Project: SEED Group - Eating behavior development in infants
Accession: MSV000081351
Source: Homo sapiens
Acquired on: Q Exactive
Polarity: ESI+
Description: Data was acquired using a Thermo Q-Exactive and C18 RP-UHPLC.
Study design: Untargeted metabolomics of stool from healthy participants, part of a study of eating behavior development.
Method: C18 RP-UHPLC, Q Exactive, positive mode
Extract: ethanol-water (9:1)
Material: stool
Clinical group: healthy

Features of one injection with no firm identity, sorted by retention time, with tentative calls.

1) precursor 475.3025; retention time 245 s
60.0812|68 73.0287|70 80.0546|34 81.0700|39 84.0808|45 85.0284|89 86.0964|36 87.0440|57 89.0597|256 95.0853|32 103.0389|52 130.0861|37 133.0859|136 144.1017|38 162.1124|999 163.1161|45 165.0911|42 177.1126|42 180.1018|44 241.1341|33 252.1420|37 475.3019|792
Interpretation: Tentative composition C23H43N2O8+. A better scan would help confirm this. Confidence 0.62.
Assigned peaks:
  60.0812: C3H10N+
  73.0287: C3H5O2+
  84.0808: C5H10N+
  85.0284: C4H5O2+
  87.0440: C4H7O2+
  89.0597: C4H9O2+
  103.0389: C4H7O3+
  162.1124: C7H16NO3+
  165.0911: C10H13O2+
  177.1126: C8H17O4+
  180.1018: C10H14NO2+
  475.3019: C23H43N2O8+ (precursor)

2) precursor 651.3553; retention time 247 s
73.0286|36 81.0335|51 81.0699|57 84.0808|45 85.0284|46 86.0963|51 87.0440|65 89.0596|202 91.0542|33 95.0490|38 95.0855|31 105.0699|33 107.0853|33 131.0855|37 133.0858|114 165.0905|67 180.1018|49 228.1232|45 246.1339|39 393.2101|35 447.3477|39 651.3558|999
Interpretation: By mass alone: 131.0855 C10H11+, 107.0853 C8H11+, 105.0699 C8H9+, 95.0855 C7H11+, 95.0490 C6H7O+, 91.0542 C7H7+, 89.0596 C4H9O2+, 87.0440 C4H7O2+, 86.0963 C5H12N+, 85.0284 C4H5O2+, 84.0808 C5H10N+, 81.0699 C6H9+, 81.0335 C5H5O+, 73.0286 C3H5O2+. Possible markers: 91.0542 (benzyl or tropylium), 89.0596 (polyethylene glycol unit), 86.0963 (leucine or isoleucine immonium). No formula scored well. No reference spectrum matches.

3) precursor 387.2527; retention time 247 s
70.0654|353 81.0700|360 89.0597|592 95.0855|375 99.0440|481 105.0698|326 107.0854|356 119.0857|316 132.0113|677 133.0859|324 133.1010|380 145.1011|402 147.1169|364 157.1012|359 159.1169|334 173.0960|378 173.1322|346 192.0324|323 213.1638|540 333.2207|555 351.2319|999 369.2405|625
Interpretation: Losses from the precursor: 2 H2O to 351.2319, 3 H2O to 333.2207. By mass alone: 173.1322 C13H17+, 159.1169 C12H15+, 157.1012 C12H13+, 147.1169 C11H15+, 145.1011 C11H13+, 119.0857 C9H11+, 107.0854 C8H11+, 105.0698 C8H9+, 99.0440 C5H7O2+, 95.0855 C7H11+, 89.0597 C4H9O2+, 81.0700 C6H9+, 70.0654 C4H8N+. Possible markers: 89.0597 (polyethylene glycol unit), 70.0654 (proline immonium). No formula scored well. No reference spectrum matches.

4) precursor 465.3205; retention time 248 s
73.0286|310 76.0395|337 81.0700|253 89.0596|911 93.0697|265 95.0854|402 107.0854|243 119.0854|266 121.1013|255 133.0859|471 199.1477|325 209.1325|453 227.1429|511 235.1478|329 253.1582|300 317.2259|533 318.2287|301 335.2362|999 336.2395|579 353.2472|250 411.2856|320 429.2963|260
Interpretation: [M+H]+ of C27H44O6; a weak lead is CC(CCC(=O)OCCCO)C1CCC2C3C(=O)CC4CC(O)CCC4(C)C3CC(O)C12C or something close to it. Class: Steroids and steroid derivatives. Confidence 0.67.
Assigned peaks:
  73.0286: C3H5O2+
  81.0700: C6H9+
  93.0697: C7H9+
  95.0854: C7H11+
  107.0854: C8H11+
  119.0854: C9H11+
  121.1013: C9H13+
  199.1477: C15H19+
  209.1325: C16H17+
  227.1429: C16H19O+
  235.1478: C18H19+
  253.1582: C18H21O+
  317.2259: C24H29+
  335.2362: C24H31O+
  353.2472: C24H33O2+
Candidates, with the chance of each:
  CC(CCC(=O)OCCCO)C1CCC2C3C(=O)CC4CC(O)CCC4(C)C3CC(O)C12C as [M+H]+ (0.26)
  CC(CCC(=O)OCC(O)CO)C1CCC2C3C(O)CC4CC(O)CCC4(C)C3CC(O)C12C as [M+H-H2O]+ (in silico) (0.04)
  none of these (0.70)

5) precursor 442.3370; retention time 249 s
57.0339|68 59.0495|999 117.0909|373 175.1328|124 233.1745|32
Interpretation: Likely PPG (7), CC(O)COC(C)COC(C)COC(C)COC(C)COC(C)COC(C)CO (C21H44O8, [M+NH4]+). Class: Organooxygen compounds. Confidence 0.86.
Assigned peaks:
  57.0339: C3H5O+
  59.0495: C3H7O+
  117.0909: C6H13O2+
  175.1328: C9H19O3+
Candidates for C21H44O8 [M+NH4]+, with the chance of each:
  PPG (7), CC(O)COC(C)COC(C)COC(C)COC(C)COC(C)COC(C)CO (0.86)
  CC(O)COCC(C)OCC(C)OCC(C)OCC(C)OCC(C)OCC(C)O (0.03)
  none of these (0.11)

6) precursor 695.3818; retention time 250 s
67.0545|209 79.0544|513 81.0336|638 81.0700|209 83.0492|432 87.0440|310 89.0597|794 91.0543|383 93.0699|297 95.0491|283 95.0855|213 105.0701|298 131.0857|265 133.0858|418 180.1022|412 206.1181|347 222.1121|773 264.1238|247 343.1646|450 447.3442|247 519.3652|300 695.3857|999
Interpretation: By mass alone: 131.0857 C10H11+, 105.0701 C8H9+, 95.0855 C7H11+, 95.0491 C6H7O+, 93.0699 C7H9+, 91.0543 C7H7+, 89.0597 C4H9O2+, 87.0440 C4H7O2+, 83.0492 C5H7O+, 81.0700 C6H9+, 81.0336 C5H5O+, 79.0544 C6H7+, 67.0545 C5H7+. Possible markers: 91.0543 (benzyl or tropylium), 89.0597 (polyethylene glycol unit). No formula scored well. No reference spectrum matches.

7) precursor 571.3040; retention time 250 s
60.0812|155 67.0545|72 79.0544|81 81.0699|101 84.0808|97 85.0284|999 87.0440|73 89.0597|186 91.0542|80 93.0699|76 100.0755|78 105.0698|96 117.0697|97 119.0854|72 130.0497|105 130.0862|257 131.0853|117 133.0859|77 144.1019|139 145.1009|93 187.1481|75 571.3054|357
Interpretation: Tentative composition C28H47N2O8S+. Another ion of the same compound would help confirm this. Confidence 0.75.
Assigned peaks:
  60.0812: C3H10N+
  67.0545: C5H7+
  79.0544: C6H7+
  81.0699: C6H9+
  84.0808: C5H10N+
  85.0284: C4H5O2+
  87.0440: C4H7O2+
  91.0542: C7H7+
  93.0699: C7H9+
  100.0755: C5H10NO+
  105.0698: C8H9+
  117.0697: C9H9+
  119.0854: C9H11+
  130.0497: C5H8NO3+
  130.0862: C6H12NO2+
  131.0853: C10H11+
  144.1019: C7H14NO2+
  145.1009: C11H13+
  187.1481: C14H19+
  571.3054: C28H47N2O8S+ (precursor)

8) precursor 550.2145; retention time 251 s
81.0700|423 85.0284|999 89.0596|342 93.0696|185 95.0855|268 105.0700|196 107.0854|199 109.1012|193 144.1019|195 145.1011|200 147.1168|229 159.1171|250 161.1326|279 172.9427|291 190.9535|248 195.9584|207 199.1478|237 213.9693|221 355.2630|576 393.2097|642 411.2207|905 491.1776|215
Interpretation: By mass alone: 161.1326 C12H17+, 159.1171 C12H15+, 147.1168 C11H15+, 145.1011 C11H13+, 144.1019 C7H14NO2+, 109.1012 C8H13+, 107.0854 C8H11+, 105.0700 C8H9+, 95.0855 C7H11+, 93.0696 C7H9+, 89.0596 C4H9O2+, 85.0284 C4H5O2+, 81.0700 C6H9+. Possible markers: 89.0596 (polyethylene glycol unit). No formula scored well. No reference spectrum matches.

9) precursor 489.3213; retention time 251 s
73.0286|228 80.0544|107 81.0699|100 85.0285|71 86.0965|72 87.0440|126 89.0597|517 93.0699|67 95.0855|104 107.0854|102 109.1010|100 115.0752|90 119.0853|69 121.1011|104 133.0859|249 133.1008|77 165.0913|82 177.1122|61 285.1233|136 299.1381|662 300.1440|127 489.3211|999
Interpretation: By mass alone: 165.0913 C10H13O2+, 121.1011 C9H13+, 119.0853 C9H11+, 115.0752 C6H11O2+, 109.1010 C8H13+, 107.0854 C8H11+, 95.0855 C7H11+, 93.0699 C7H9+, 89.0597 C4H9O2+, 87.0440 C4H7O2+, 86.0965 C5H12N+, 85.0285 C4H5O2+, 81.0699 C6H9+, 73.0286 C3H5O2+. Possible markers: 89.0597 (polyethylene glycol unit). No formula scored well. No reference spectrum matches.

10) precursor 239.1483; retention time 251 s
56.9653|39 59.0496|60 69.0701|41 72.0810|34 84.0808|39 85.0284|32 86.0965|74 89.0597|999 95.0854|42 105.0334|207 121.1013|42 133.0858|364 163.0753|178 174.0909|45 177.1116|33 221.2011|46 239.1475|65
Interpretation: [M+H]+ of C10H22O6; probably pentaethylene glycol, OCCOCCOCCOCCOCCO or a near isomer. Class: Organooxygen compounds. Confidence 0.71.
Assigned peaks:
  59.0496: C3H7O+
  69.0701: C5H9+
  89.0597: C4H9O2+
  95.0854: C7H11+
  105.0334: C7H5O+
  121.1013: C9H13+
  239.1475: C10H23O6+ (precursor)
Candidates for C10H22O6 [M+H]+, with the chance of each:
  pentaethylene glycol, OCCOCCOCCOCCOCCO (0.33)
  none of these (0.67)

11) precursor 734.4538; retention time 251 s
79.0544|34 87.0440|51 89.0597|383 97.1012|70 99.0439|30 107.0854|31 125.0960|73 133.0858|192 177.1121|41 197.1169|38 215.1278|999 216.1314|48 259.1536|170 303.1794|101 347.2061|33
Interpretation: C33H68NO16+; most likely C33H64O16 as [M+NH4]+. No structure assigned. Confidence 0.85.
Assigned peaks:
  87.0440: C4H7O2+
  89.0597: C4H9O2+
  97.1012: C7H13+
  125.0960: C8H13O+
  177.1121: C8H17O4+
  215.1278: C11H19O4+
  259.1536: C13H23O5+
  303.1794: C15H27O6+

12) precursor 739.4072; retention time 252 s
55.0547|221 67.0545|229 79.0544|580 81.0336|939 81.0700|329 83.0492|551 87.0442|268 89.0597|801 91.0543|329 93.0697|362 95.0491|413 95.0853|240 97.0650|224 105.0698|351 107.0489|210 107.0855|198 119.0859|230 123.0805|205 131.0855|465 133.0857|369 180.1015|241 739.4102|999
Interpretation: C33H64NaO16+; most likely C33H64O16 as [M+Na]+. No structure assigned. Another ion of the same compound would help confirm this. Confidence 0.74.
Assigned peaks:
  55.0547: C4H7+
  67.0545: C5H7+
  79.0544: C6H7+
  81.0336: C5H5O+
  81.0700: C6H9+
  83.0492: C5H7O+
  87.0442: C4H7O2+
  89.0597: C4H9O2+
  91.0543: C7H7+
  93.0697: C7H9+
  95.0491: C6H7O+
  95.0853: C7H11+
  97.0650: C6H9O+
  105.0698: C8H9+
  107.0489: C7H7O+
  107.0855: C8H11+
  119.0859: C9H11+
  123.0805: C8H11O+
  131.0855: C10H11+
  739.4102: C33H64NaO16+ (precursor)

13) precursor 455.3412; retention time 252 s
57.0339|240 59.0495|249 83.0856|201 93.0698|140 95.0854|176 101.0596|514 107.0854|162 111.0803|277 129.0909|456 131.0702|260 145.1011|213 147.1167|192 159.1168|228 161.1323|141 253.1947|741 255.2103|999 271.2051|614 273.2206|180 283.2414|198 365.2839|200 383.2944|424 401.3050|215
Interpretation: By mass alone: 161.1323 C12H17+, 159.1168 C12H15+, 147.1167 C11H15+, 145.1011 C11H13+, 131.0702 C6H11O3+, 129.0909 C7H13O2+, 111.0803 C7H11O+, 107.0854 C8H11+, 101.0596 C5H9O2+, 95.0854 C7H11+, 93.0698 C7H9+, 83.0856 C6H11+, 59.0495 C3H7O+, 57.0339 C3H5O+. No formula scored well. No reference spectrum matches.

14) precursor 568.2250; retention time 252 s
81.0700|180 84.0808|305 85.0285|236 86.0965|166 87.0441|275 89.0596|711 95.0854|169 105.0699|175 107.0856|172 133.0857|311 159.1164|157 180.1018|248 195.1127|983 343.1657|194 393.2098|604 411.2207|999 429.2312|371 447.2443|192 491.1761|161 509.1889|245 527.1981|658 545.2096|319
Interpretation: By mass alone: 159.1164 C12H15+, 107.0856 C8H11+, 105.0699 C8H9+, 95.0854 C7H11+, 89.0596 C4H9O2+, 87.0441 C4H7O2+, 86.0965 C5H12N+, 85.0285 C4H5O2+, 84.0808 C5H10N+, 81.0700 C6H9+. Possible markers: 89.0596 (polyethylene glycol unit), 86.0965 (leucine or isoleucine immonium), 84.0808 (lysine or pipecolate immonium). No formula scored well. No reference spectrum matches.

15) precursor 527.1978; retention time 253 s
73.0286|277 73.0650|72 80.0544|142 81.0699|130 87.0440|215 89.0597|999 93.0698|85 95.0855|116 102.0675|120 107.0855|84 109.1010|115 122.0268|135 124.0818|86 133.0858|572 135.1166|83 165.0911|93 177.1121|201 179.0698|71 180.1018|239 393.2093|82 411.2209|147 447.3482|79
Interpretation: By mass alone: 165.0911 C10H13O2+, 135.1166 C10H15+, 109.1010 C8H13+, 107.0855 C8H11+, 95.0855 C7H11+, 93.0698 C7H9+, 89.0597 C4H9O2+, 87.0440 C4H7O2+, 81.0699 C6H9+, 73.0650 C4H9O+, 73.0286 C3H5O2+. Possible markers: 89.0597 (polyethylene glycol unit). No formula scored well. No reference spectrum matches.
